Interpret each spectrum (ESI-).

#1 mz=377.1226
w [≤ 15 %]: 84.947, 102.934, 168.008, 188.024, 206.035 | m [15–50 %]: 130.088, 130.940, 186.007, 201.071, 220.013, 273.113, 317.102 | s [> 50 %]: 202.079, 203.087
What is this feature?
Neutral losses: C2H4O2 to 317.102. Elutes at 2.3 min. Collision energy 40.

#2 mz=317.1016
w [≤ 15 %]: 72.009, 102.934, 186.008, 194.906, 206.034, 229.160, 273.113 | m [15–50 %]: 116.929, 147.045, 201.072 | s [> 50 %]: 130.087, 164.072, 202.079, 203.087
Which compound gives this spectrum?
Unknown. The spectrum may be mixed. Elutes at 2.3 min. Collision energy 40.

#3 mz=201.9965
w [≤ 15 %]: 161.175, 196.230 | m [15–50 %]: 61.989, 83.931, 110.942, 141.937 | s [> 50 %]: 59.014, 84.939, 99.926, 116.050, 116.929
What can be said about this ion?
No annotation. The spectrum may be mixed. Elutes at 2.2 min. Collision energy 40.

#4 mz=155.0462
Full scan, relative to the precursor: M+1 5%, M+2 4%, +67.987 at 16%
m [15–50 %]: 59.909 | s [> 50 %]: 70.030 [C3H4NO- (loss of C3H3NO2)], 111.056 [C5H7N2O- (loss of CO2)], 155.046 [C6H7N2O3- precursor]
What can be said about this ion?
Ion C6H7N2O3-, likely [M-H]- of C6H8N2O3; structure open. Elutes at 2.3 min. Collision energy 40.

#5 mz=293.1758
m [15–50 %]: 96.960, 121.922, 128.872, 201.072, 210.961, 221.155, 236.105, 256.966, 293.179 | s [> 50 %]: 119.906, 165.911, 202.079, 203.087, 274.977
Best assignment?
Tentative composition C17H25O4-. Much of the strong signal is not assigned to this ion. The spectrum may be mixed. Elutes at 2.1 min. Collision energy 40.

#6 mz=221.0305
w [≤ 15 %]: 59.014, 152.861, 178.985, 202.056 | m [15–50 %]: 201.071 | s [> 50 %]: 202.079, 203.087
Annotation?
Unknown. The spectrum may be mixed. Elutes at 2.3 min. Collision energy 50.

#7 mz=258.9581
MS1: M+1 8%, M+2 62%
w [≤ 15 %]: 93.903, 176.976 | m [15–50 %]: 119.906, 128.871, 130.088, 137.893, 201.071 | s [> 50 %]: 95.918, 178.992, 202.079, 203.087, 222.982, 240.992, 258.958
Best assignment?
Neutral losses: HCl to 222.982, HPO3 to 178.992. Elutes at 2.3 min. Collision energy 40.

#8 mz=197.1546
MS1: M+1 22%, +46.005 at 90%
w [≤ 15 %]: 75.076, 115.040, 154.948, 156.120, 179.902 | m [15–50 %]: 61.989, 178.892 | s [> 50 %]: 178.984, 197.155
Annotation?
Tentative composition C12H21O2-. Elutes at 2.2 min. Collision energy 40.

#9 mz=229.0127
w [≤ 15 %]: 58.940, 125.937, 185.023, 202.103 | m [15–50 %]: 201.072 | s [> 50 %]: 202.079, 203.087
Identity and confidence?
Ion C5H10O8P-, likely [M-H]- of C5H11O8P; structure open. Much of the strong signal is not assigned to this ion. The spectrum may be mixed. Elutes at 2.3 min. Collision energy 30.

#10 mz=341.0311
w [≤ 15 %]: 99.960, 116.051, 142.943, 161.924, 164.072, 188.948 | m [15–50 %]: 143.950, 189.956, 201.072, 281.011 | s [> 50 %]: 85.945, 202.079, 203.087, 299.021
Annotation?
Neutral losses: C2H2O to 299.021, C2H4O2 to 281.011. Elutes at 2.2 min. Collision energy 40.

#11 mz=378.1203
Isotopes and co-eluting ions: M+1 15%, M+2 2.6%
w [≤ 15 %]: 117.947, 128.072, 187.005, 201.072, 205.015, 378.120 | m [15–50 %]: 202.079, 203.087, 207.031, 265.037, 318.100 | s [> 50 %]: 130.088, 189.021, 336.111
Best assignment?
Neutral losses: C2H2O to 336.111, C2H4O2 to 318.100. Elutes at 2.2 min. Collision energy 40.

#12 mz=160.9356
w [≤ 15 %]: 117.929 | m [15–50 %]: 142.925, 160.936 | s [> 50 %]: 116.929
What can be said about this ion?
Likely inorganic or metal-containing ion. Elutes at 2.2 min. Collision energy 40.

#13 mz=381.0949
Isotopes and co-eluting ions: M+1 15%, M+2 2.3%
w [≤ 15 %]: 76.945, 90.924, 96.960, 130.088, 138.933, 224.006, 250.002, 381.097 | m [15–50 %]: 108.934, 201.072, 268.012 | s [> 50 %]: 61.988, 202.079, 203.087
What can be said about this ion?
Not annotated. Elutes at 2.3 min. Collision energy 40.

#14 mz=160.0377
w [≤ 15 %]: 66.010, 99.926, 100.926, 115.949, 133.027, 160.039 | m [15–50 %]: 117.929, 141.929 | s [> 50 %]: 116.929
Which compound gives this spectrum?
Tentative composition C5H2N7-. Much of the strong signal is not assigned to this ion. The spectrum may be mixed. Elutes at 2.2 min. Collision energy 40.

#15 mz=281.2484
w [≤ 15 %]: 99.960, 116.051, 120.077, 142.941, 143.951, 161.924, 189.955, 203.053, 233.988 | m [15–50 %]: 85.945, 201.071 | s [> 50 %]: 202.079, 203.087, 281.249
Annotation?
The ion is C18H33O2-. Much of the strong signal is not assigned to this ion. The spectrum may be mixed. Elutes at 2.2 min. Collision energy 40.

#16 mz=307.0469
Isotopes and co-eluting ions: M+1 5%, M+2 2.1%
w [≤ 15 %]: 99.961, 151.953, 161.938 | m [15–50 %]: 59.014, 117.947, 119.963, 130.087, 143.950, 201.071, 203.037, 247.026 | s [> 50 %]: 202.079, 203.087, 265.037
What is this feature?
Neutral losses: C2H2O to 265.037, C2H4O2 to 247.026. Elutes at 2.2 min. Collision energy 40.

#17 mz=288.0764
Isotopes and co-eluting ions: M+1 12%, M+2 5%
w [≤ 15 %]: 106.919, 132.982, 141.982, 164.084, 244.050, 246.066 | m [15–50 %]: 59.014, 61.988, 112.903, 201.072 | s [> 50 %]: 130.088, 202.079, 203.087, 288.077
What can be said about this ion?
No confident match or formula. Elutes at 2.3 min. Collision energy 40.

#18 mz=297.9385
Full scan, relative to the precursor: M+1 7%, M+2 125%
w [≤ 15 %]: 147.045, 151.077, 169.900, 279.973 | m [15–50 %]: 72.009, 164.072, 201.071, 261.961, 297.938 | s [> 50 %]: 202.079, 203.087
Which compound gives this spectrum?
Neutral losses: HCl to 261.961. Elutes at 2.1 min. Collision energy 40.

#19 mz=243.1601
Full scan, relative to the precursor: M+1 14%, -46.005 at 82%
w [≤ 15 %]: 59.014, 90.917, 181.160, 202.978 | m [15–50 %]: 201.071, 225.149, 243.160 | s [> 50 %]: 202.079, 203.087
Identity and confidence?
Tentative composition C13H23O4-. Much of the strong signal is not assigned to this ion. Elutes at 2.2 min. Collision energy 40.

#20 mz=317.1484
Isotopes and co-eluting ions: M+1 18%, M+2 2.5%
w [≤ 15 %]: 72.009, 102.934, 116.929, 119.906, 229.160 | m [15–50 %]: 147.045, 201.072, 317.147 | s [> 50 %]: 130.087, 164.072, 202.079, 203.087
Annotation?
Unknown. Elutes at 2.2 min. Collision energy 40.

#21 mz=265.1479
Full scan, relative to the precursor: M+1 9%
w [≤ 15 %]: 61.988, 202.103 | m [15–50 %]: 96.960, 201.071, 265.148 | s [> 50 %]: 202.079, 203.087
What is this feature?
The ion is C12H25O4S-. Much of the strong signal is not assigned to this ion. Elutes at 2.2 min. Collision energy 40.

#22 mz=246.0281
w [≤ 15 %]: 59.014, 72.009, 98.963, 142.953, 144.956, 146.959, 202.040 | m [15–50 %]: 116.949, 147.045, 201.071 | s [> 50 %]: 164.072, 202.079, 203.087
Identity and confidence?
Unknown. Elutes at 2.2 min. Collision energy 40.

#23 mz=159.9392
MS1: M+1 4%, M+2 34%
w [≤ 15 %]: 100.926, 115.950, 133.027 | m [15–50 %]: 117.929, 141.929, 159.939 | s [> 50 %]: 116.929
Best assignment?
Likely inorganic or metal-containing ion. Elutes at 2.2 min. Collision energy 40.

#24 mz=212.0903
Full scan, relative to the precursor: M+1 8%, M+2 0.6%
w [≤ 15 %]: 59.014 [C2H3O2-], 201.071, 202.079, 203.087 | s [> 50 %]: 130.087 [C6H12NO2- (loss of C4H2O2)]
Annotation?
Tentative composition C10H14NO4-. Elutes at 2.2 min. Collision energy 40.

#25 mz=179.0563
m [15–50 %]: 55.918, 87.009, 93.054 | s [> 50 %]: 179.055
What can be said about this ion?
Ion C6H11O6-, likely [M-H]- of C6H12O6; structure open. Elutes at 2.2 min. Collision energy 30.

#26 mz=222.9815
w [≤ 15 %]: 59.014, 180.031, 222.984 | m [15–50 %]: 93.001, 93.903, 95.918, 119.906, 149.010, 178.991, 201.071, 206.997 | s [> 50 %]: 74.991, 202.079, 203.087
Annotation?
No confident match or formula. The spectrum may be mixed. Elutes at 2.3 min. Collision energy 40.

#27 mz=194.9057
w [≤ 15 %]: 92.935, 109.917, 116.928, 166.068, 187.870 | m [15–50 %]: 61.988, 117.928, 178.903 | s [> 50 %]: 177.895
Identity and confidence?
Likely inorganic or metal-containing ion. Elutes at 2.3 min. Collision energy 40.

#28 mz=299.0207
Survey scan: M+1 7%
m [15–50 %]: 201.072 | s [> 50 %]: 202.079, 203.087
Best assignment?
Formula candidates: C16H11O2S2- (score 0.78, explains 85%). If right, neutral C16H12O2S2, [M-H]-. Elutes at 2.2 min. Collision energy 40.

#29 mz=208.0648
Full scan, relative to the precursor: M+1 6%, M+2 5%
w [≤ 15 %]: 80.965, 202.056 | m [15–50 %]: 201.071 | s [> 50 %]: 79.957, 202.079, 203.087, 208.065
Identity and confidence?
The ion is C7H14NO4S-. Elutes at 2.2 min. Collision energy 40.

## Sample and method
Acquired on: Thermo Orbitrap Exploris 120
Sample: run type: pooled QC; material: Colon; chromatography: HILIC; Atlantis Premier BEH Z-HILIC Column (2.1 × 100 mm, 1.7 μm)
Data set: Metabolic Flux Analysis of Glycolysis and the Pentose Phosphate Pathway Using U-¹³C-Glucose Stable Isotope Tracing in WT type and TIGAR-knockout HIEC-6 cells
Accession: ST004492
